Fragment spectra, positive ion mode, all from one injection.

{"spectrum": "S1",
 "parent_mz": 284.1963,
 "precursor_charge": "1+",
 "ions": [[70.0654,44,"C4H8N+"],[84.0809,218,"C5H10N+"],[86.0965,124,"C5H12N+"],[124.0758,45,"C7H10NO+"],[128.1070,148,"C7H14NO+"],[129.1023,999,"C6H13N2O+"],[208.1334,96,"C12H18NO2+"],[220.1336,55,"C13H18NO2+"],[238.1439,332,"C13H20NO3+"],[265.1608,42],[265.1903,75],[266.1397,40]]}
Interpretation: Tentative composition C14H26N3O3+. (p = 0.65). Eluted at 131 s.

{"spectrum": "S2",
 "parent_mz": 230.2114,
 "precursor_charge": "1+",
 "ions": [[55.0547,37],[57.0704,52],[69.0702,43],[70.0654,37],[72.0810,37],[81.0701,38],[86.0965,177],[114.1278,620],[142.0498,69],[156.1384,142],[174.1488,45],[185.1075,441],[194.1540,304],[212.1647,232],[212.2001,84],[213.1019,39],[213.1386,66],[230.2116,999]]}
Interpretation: C13H28NO2+; most likely C13H27NO2 as [M+H]+. No structure assigned. Eluted at 131 s.

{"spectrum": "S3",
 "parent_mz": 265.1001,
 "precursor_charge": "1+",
 "ions": [[130.0652,78,"C9H8N+"],[146.0601,185,"C9H8NO+"],[157.0761,64,"C10H9N2+"],[158.0602,999,"C10H8NO+"],[159.0638,57],[175.0867,84,"C10H11N2O+"],[217.0974,234,"C12H13N2O2+"],[218.1542,164],[219.1576,42]]}
Interpretation: C13H17N2O2S+; most likely C13H16N2O2S as [M+H]+. No structure assigned. (p = 0.73). Eluted at 133 s.

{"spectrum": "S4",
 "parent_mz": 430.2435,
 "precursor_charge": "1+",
 "ions": [[81.0701,91,"C6H9+"],[84.0809,80,"C5H10N+ tetrahydropyridinium (piperidine type)"],[99.0441,49,"C5H7O2+"],[102.0914,80,"C5H12NO+"],[115.0391,125,"C5H7O3+"],[123.1169,285,"C9H15+"],[159.0653,265,"C7H11O4+"],[172.1334,58,"C9H18NO2+"],[176.0918,45,"C7H14NO4+"],[216.1234,999,"C10H18NO4+"],[217.1267,50],[242.1390,42,"C12H20NO4+"],[430.2424,288,"C21H36NO8+ (precursor)"]]}
Interpretation: Likely COC(=O)CCC(=O)OCCN1C(C)(C)CC(OC(=O)CCC(=O)OC)CC1(C)C (C21H35NO8, [M+H]+). Likely class: Carboxylic acids and derivatives. (p = 0.78). Eluted at 134 s.
Candidates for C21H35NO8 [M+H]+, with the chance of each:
  COC(=O)CCC(=O)OCCN1C(C)(C)CC(OC(=O)CCC(=O)OC)CC1(C)C, p=78%
  something else, p=22%

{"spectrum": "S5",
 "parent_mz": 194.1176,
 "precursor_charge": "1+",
 "ions": [[81.0701,42,"C6H9+"],[93.0700,40,"C7H9+"],[94.0652,458,"C6H8N+"],[101.0234,80],[111.0805,46,"C7H11O+"],[130.0653,198,"C9H8N+"],[135.0441,114,"C8H7O2+"],[148.0758,990,"C9H10NO+"],[149.0794,48],[176.0707,245],[194.1176,999,"C11H16NO2+ (precursor)"]]}
Interpretation: C11H16NO2+; most likely C11H15NO2 as [M+H]+. No structure assigned. (p = 0.77). Eluted at 135 s.
Candidates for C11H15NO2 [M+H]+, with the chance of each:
  Ethyl 2-(ethylamino)benzoate, CCNc1ccccc1C(=O)OCC, p=35%
  something else, p=65%

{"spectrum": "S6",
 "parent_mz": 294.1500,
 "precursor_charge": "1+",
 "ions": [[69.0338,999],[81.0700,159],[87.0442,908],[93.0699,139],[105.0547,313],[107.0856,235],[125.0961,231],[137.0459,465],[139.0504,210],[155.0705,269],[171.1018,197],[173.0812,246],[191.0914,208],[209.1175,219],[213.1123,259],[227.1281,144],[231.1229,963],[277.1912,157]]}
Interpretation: Low-mass fragments fit 171.1018 C9H15O3+, 107.0856 C8H11+, 105.0547 C4H9O3+, 93.0699 C7H9+, 87.0442 C4H7O2+, 81.0700 C6H9+, 69.0338 C4H5O+. Eluted at 136 s.

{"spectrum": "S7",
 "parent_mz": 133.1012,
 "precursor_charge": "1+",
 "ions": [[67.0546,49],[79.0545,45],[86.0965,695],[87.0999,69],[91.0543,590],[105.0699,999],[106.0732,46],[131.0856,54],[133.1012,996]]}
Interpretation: Mass differences fit C2H4 to 105.0699, C3H6 to 91.0543. Low-mass fragments fit 131.0856 C10H11+, 105.0699 C8H9+, 91.0543 C7H7+. Eluted at 137 s.

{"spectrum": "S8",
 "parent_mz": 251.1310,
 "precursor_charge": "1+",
 "ions": [[67.0546,217,"C5H7+"],[69.0702,141,"C5H9+"],[71.0494,127,"C4H7O+"],[81.0700,296,"C6H9+"],[91.0542,149,"C7H7+"],[93.0699,135,"C7H9+"],[105.0699,161,"C8H9+"],[107.0856,343,"C8H11+"],[109.1012,979,"C8H13+"],[121.0648,341,"C8H9O+"],[123.1168,202,"C9H15+"],[133.1012,999,"C10H13+"],[141.1274,932,"C9H17O+"],[149.1074,274],[151.1118,746,"C10H15O+"],[169.1224,550,"C10H17O2+"],[205.1701,373],[251.1310,123,"C11H23O4S+ (precursor)"]]}
Interpretation: Tentative composition C11H23O4S+. Another ion of the same compound would help confirm this. (p = 0.75). Eluted at 138 s.

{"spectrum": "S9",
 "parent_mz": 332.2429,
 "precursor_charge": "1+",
 "ions": [[71.0858,53,"C5H11+"],[72.0446,173,"C3H6NO+"],[86.0965,58,"C5H12N+"],[88.1121,79,"C5H14N+"],[102.0549,75,"C4H8NO2+"],[158.1176,130,"C8H16NO2+"],[160.0757,75,"C10H10NO+"],[184.1332,79,"C10H18NO2+"],[189.1022,225],[190.1057,55],[217.0973,697],[218.1007,198],[254.2113,543,"C15H28NO2+"],[270.2425,49,"C16H32NO2+"],[272.2217,684,"C15H30NO3+"],[296.2213,127,"C17H30NO3+"],[314.2315,111,"C17H32NO4+"],[332.2426,999,"C17H34NO5+ (precursor)"]]}
Interpretation: C17H34NO5+; most likely C17H33NO5 as [M+H]+. No structure assigned. (p = 0.94). Eluted at 139 s.

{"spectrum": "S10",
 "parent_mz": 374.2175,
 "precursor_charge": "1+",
 "ions": [[86.0238,149,"C3H4NO2+"],[86.0965,71,"C5H12N+"],[96.0808,42,"C6H10N+"],[112.1121,164,"C7H14N+"],[125.0962,47,"C8H13O+"],[132.0292,999,"C4H6NO4+"],[142.0863,255,"C7H12NO2+"],[158.1177,55,"C8H16NO2+"],[160.0968,47,"C7H14NO3+"],[188.0918,519,"C8H14NO4+"],[196.1332,43,"C11H18NO2+"],[261.0868,40],[282.2060,76,"C16H28NO3+"],[328.2117,292,"C17H30NO5+"],[356.2431,47],[374.2146,171,"C18H32NO7+ (precursor)"]]}
Interpretation: C18H32NO7+; most likely C18H31NO7 as [M+H]+. No structure assigned. (p = 0.82). Eluted at 139 s.

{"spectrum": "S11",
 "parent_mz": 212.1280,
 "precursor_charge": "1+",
 "ions": [[67.0546,310,"C5H7+"],[81.0337,245,"C5H5O+"],[81.0700,275,"C6H9+"],[91.0543,236,"C7H7+"],[93.0699,291,"C7H9+"],[107.0855,268,"C8H11+"],[110.0601,430,"C6H8NO+"],[121.1012,509],[131.0856,390,"C10H11+"],[149.0963,612,"C10H13O+"],[151.1118,264,"C10H15O+"],[166.1227,510,"C10H16NO+"],[167.1069,266,"C10H15O2+"],[176.1069,355,"C11H14NO+"],[177.0911,675,"C11H13O2+"],[193.1699,501],[194.1175,999,"C11H16NO2+"],[212.1281,597,"C11H18NO3+ (precursor)"]]}
Interpretation: A weak lead: FA 11:3;O2 amide, C11H17NO3, [M+H]+. (p = 0.74). Eluted at 140 s.

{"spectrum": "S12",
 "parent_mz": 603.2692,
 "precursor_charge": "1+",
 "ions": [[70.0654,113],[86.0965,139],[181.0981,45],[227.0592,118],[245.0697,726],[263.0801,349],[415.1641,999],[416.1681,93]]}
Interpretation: Low-mass fragments fit 86.0965 C5H12N+, 70.0654 C4H8N+. Eluted at 141 s.

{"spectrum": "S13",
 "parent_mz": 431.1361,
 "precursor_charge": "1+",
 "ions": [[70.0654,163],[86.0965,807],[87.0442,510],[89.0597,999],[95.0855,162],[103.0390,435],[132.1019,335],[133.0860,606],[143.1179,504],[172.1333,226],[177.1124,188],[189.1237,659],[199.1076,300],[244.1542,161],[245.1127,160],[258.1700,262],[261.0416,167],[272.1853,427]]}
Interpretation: Low-mass fragments fit 103.0390 C4H7O3+, 95.0855 C7H11+, 89.0597 C4H9O2+, 87.0442 C4H7O2+, 86.0965 C5H12N+, 70.0654 C4H8N+. Eluted at 142 s.

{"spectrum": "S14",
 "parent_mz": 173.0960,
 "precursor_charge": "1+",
 "ions": [[55.0547,87,"C4H7+"],[56.0500,81],[67.0546,582,"C5H7+"],[69.0702,92,"C5H9+"],[81.0700,104,"C6H9+"],[91.0542,159,"C7H7+"],[95.0856,94],[107.0491,188,"C7H7O+"],[109.1012,688],[117.0699,109,"C9H9+"],[128.1434,252],[131.0492,110,"C9H7O+"],[145.0649,238,"C10H9O+"],[145.1013,188,"C11H13+"],[150.0143,85],[154.1227,185],[155.0856,181,"C12H11+"],[173.0962,999,"C12H13O+ (precursor)"]]}
Interpretation: Composition C12H13O+; not identified further. (p = 0.99). Eluted at 143 s.

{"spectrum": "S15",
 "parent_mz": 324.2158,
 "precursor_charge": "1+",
 "ions": [[80.0484,79],[153.1385,55],[178.1226,43,"C11H16NO+"],[179.1304,31],[194.1174,59,"C11H16NO2+"],[206.1176,119,"C12H16NO2+"],[220.1329,42,"C13H18NO2+"],[224.1280,32,"C12H18NO3+"],[238.1437,34,"C13H20NO3+"],[261.1962,99],[264.1950,75,"C16H26NO2+"],[288.1949,225,"C18H26NO2+"],[289.1914,159],[305.2220,38],[306.2049,713,"C18H28NO3+"],[307.2028,233],[324.2164,999,"C18H30NO4+ (precursor)"]]}
Interpretation: Tentative composition C18H30NO4+. (p = 0.88). Eluted at 143 s.

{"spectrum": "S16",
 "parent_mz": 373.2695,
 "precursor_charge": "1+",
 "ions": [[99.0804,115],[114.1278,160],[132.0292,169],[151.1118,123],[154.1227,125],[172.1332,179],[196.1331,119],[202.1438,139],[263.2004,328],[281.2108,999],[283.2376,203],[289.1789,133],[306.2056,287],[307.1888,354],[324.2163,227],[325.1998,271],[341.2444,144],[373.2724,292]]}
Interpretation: Ranked ion formulas (unconfirmed): C19H37N2O5+ (80% of fragment height). Mass differences fit CH4O to 341.2444. Low-mass fragments fit 114.1278 C7H16N+. Eluted at 145 s.

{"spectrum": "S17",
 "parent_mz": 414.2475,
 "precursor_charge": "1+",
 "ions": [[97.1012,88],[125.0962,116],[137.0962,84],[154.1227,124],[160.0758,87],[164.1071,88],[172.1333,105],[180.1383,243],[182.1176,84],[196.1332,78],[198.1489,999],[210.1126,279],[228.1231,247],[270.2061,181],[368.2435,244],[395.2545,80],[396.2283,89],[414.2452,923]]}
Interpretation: Ranked ion formulas (unconfirmed): C21H36NO7+ (89% of fragment height). Under C21H36NO7+: fragment formulas: 368.2435 C20H34NO5+, 270.2061 C15H28NO3+, 228.1231 C11H18NO4+, 210.1126 C11H16NO3+, 198.1489 C11H20NO2+, 196.1332 C11H18NO2+, 182.1176 C10H16NO2+, 180.1383 C11H18NO+, 172.1333 C9H18NO2+, 164.1071 C10H14NO+, 160.0758 C10H10NO+, 154.1227 C9H16NO+, 137.0962 C9H13O+, 125.0962 C8H13O+, 97.1012 C7H13+. Mass differences fit CH2O2 to 368.2435. Eluted at 145 s.

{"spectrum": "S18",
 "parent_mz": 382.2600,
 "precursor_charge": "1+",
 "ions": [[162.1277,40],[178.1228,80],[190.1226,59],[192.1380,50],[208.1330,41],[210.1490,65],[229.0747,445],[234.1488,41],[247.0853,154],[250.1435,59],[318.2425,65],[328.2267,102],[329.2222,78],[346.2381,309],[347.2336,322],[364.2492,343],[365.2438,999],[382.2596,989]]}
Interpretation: Mass differences fit H2O to 364.2492, 2 H2O to 346.2381. Eluted at 149 s.

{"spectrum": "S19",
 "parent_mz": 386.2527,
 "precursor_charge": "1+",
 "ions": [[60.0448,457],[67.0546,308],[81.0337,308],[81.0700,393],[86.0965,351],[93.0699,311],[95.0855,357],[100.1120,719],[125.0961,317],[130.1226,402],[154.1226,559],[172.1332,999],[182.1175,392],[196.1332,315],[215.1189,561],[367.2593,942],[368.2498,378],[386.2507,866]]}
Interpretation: Low-mass fragments fit 100.1120 C6H14N+, 95.0855 C7H11+, 93.0699 C7H9+, 86.0965 C5H12N+, 81.0700 C6H9+, 81.0337 C5H5O+, 67.0546 C5H7+, 60.0448 C2H6NO+. Eluted at 149 s.

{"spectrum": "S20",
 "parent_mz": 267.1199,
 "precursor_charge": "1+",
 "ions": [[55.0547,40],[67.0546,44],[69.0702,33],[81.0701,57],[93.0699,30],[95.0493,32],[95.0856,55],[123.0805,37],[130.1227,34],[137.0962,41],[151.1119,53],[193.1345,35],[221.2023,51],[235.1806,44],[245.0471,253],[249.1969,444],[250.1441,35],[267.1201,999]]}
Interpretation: Tentative composition C12H20NaO5+. This scan alone may not settle the call. Eluted at 151 s.

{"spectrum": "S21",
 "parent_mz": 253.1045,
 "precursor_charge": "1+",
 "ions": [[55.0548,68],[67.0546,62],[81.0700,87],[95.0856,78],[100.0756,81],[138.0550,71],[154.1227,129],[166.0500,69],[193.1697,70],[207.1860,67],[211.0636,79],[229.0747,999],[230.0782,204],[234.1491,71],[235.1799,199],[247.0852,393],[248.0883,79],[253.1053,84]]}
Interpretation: Tentative composition C11H18NaO5+. Another ion of the same compound would help confirm this. Much of the strong signal is not assigned to this ion. Eluted at 152 s.

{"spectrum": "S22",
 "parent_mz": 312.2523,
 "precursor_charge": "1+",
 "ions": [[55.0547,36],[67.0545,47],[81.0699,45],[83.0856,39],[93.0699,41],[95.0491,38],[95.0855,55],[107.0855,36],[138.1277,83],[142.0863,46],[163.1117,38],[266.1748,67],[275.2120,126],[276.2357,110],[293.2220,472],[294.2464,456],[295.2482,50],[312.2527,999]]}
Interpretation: Low-mass fragments fit 138.1277 C9H16N+, 107.0855 C8H11+, 95.0855 C7H11+, 93.0699 C7H9+, 83.0856 C6H11+, 81.0699 C6H9+, 67.0545 C5H7+, 55.0547 C4H7+. Eluted at 153 s.

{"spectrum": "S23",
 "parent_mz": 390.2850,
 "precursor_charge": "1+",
 "ions": [[86.0602,201],[104.0706,999],[186.1489,61,"C10H20NO2+"],[204.1595,94,"C10H22NO3+"],[276.1798,42,"C13H26NO5+"],[390.2855,147,"C20H40NO6+ (precursor)"]]}
Interpretation: Tentative composition C20H40NO6+. This scan alone may not settle the call. (p = 0.58). Eluted at 153 s.

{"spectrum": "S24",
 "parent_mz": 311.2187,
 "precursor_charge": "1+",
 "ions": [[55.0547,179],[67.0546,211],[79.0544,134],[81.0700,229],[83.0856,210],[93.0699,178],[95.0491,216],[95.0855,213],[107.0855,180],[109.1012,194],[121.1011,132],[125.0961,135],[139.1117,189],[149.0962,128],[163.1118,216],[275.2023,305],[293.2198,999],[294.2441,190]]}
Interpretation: Low-mass fragments fit 109.1012 C8H13+, 107.0855 C8H11+, 95.0855 C7H11+, 93.0699 C7H9+, 83.0856 C6H11+, 81.0700 C6H9+, 79.0544 C6H7+, 67.0546 C5H7+, 55.0547 C4H7+. Eluted at 154 s.

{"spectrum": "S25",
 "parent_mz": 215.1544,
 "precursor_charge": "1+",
 "ions": [[55.0547,23,"C4H7+"],[67.0546,31,"C5H7+"],[70.0654,26,"C4H8N+"],[71.0858,26,"C5H11+"],[81.0700,36,"C6H9+"],[83.0857,27,"C6H11+"],[84.0809,25,"C5H10N+"],[86.0965,25,"C5H12N+"],[95.0855,26,"C7H11+"],[100.1121,325,"C6H14N+"],[109.1012,31,"C8H13+"],[116.0707,36],[118.0651,47,"C8H8N+"],[130.0652,50,"C9H8N+"],[145.0760,42,"C9H9N2+"],[156.1384,120],[196.1330,23],[215.1546,999,"C14H19N2+ (precursor)"]]}
Interpretation: Tentative composition C14H19N2+. This spectrum alone may not be enough to confirm it. (p = 0.68). Eluted at 155 s.

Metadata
Source given for the study: environmental samples
MS platform: Q Exactive
Preparation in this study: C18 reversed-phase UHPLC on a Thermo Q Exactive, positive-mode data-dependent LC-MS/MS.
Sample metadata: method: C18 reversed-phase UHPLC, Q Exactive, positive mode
Title: EMP 500 Metabolomics
Keywords: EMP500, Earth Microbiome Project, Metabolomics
